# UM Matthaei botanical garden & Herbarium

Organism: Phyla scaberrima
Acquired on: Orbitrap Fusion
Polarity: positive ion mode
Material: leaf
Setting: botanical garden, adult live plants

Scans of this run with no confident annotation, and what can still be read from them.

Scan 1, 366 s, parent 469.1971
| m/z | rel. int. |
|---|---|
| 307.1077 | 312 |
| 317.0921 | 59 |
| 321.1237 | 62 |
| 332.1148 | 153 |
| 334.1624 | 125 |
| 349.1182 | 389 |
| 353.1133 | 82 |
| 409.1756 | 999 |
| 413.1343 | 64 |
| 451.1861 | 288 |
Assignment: Neutral losses: H2O to 451.1861, C2H4O2 to 409.1756.

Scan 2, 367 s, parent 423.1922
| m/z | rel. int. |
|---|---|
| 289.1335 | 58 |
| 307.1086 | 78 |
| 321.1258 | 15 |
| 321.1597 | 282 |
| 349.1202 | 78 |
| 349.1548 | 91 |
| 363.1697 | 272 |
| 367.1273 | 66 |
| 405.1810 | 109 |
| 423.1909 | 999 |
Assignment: Candidate ion formulas, none certain: C24H27N2O5+, score 0.68. The first would be C24H26N2O5 as [M+H]+. Assuming C24H27N2O5+: peaks explained: 405.1810 C24H25N2O4+, 363.1697 C22H23N2O3+, 349.1548 C21H21N2O3+, 321.1597 C20H21N2O2+, 307.1086 C18H15N2O3+, 289.1335 C19H17N2O+. Neutral losses: H2O to 405.1810.

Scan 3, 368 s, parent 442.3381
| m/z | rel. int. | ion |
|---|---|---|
| 57.0343 | 70 | C3H5O+ |
| 59.0499 | 999 | C3H7O+ |
| 99.0810 | 38 |  |
| 115.0755 | 40 |  |
| 117.0912 | 573 | C6H13O2+ |
| 175.1329 | 223 | C9H19O3+ |
| 233.1747 | 62 | C12H25O4+ |
| 251.1849 | 22 |  |
| 340.1747 | 57 |  |
| 425.3116 | 48 | C21H45O8+ |
Assignment: [M+NH4]+ of C21H44O8, probably PPG (7), CC(O)COC(C)COC(C)COC(C)COC(C)COC(C)COC(C)CO. Class: Organooxygen compounds.
Candidates for C21H44O8 [M+NH4]+, with the chance of each: PPG (7), CC(O)COC(C)COC(C)COC(C)COC(C)COC(C)COC(C)CO: 0.86; CC(O)COCC(C)OCC(C)OCC(C)OCC(C)OCC(C)OCC(C)O: 0.03; not listed: 0.11
